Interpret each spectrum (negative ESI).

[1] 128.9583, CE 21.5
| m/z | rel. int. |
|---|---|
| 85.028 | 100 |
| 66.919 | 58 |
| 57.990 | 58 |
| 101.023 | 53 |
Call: Reads as inorganic or metal-containing ion. This scan alone may not settle the call. (p = 0.78) The spectrum may be mixed. Retention time: 1598 s.

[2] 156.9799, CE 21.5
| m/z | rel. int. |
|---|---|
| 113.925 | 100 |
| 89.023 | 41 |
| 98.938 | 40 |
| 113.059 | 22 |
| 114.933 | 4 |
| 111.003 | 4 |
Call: Reads as inorganic or metal-containing ion. This scan alone may not settle the call. (p = 0.78) The spectrum may be mixed. Retention time: 1607 s.

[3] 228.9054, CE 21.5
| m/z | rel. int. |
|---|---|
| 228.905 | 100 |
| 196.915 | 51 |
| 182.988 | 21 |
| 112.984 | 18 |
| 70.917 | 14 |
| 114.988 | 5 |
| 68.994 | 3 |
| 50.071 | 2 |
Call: Reads as inorganic or metal-containing ion. (p = 0.80). Retention time: 1603 s.

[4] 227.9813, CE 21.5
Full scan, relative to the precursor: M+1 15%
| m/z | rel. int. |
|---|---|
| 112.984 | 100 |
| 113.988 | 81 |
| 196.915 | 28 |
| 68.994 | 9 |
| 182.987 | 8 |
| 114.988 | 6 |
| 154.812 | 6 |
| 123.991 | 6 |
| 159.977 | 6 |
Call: Reads as inorganic or metal-containing ion. (p = 0.80). Retention time: 1606 s.

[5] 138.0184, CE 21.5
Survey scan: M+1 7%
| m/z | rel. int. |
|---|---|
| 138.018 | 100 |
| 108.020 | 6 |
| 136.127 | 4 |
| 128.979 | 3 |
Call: Reads as inorganic or metal-containing ion. This scan alone may not settle the call. (p = 0.78). Retention time: 1601 s.

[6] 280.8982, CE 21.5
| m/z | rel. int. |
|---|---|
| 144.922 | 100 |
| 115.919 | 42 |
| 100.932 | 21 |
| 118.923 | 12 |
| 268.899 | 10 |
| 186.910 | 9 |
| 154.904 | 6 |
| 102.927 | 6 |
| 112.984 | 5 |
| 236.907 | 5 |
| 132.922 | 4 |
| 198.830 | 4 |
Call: Reads as inorganic or metal-containing ion. (p = 0.80). Retention time: 1595 s.

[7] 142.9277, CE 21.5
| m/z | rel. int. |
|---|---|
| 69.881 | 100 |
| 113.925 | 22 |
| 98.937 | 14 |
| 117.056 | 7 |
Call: Reads as inorganic or metal-containing ion. (p = 0.65) The spectrum may be mixed. Retention time: 1604 s.

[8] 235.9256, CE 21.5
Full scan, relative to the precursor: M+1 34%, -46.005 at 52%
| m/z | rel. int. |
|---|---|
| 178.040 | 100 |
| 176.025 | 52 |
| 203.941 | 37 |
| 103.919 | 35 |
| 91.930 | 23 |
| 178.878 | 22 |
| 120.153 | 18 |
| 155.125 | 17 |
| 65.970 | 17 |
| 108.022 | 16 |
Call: Reads as inorganic or metal-containing ion. This scan alone may not settle the call. (p = 0.78). Retention time: 1596 s.

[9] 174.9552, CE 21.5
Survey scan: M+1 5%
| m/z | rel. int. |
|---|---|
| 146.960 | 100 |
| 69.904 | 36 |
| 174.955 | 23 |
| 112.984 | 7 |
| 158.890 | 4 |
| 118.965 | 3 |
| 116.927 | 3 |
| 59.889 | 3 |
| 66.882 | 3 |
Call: Reads as inorganic or metal-containing ion. This scan alone may not settle the call. (p = 0.78). Retention time: 1606 s.

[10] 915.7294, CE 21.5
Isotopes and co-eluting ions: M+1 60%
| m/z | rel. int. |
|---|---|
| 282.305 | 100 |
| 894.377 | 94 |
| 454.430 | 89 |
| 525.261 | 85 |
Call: Ion formula probably C56H99O9-. This scan alone may not settle the call. Much of the strong signal is not assigned to this ion. Retention time: 1602 s.

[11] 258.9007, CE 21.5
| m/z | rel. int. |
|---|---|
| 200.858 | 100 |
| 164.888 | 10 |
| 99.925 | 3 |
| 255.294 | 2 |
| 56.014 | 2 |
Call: Reads as inorganic or metal-containing ion. This scan alone may not settle the call. (p = 0.78). Retention time: 1602 s.

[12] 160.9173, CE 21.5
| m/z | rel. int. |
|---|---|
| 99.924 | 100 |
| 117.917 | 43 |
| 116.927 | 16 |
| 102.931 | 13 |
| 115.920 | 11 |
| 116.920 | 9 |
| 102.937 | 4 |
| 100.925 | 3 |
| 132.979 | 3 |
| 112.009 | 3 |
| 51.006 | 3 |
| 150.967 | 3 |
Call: Reads as inorganic or metal-containing ion. (p = 0.80) The spectrum may be mixed. Retention time: 1607 s.

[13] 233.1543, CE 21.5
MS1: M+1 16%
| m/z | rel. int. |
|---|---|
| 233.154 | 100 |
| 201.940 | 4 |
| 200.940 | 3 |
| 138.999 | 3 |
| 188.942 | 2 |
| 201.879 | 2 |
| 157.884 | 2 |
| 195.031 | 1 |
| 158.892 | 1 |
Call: Reads as inorganic or metal-containing ion. This scan alone may not settle the call. (p = 0.78). Retention time: 1605 s.

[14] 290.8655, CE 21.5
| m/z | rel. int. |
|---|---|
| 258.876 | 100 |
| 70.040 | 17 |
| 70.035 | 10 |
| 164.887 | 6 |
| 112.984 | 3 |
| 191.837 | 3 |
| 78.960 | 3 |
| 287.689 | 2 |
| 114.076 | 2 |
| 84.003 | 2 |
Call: Reads as inorganic or metal-containing ion. This scan alone may not settle the call. (p = 0.78). Retention time: 1602 s.

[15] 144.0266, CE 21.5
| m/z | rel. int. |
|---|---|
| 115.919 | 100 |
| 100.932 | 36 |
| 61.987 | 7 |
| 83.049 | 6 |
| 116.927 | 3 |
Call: Reads as inorganic or metal-containing ion. (p = 0.80). Retention time: 1595 s.

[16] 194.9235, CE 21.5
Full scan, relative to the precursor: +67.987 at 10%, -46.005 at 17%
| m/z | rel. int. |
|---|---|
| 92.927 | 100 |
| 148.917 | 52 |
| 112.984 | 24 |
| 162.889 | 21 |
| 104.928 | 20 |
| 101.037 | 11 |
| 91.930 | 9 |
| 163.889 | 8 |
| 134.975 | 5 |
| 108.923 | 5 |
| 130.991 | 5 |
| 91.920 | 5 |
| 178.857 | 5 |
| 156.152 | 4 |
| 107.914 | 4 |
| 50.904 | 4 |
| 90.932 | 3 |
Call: Reads as inorganic or metal-containing ion. (p = 0.80). Retention time: 1600 s.

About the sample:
Source: Solanum lycopersicum
Acquired on: Thermo Q Exactive Plus Orbitrap
Run details: material: roots; strain: Moneymaker; treatment: hypoxia (48 h waterlogging); method: C30 reversed phase, negative mode; extract: isopropanol/chloroform/methanol lipid extraction
Project: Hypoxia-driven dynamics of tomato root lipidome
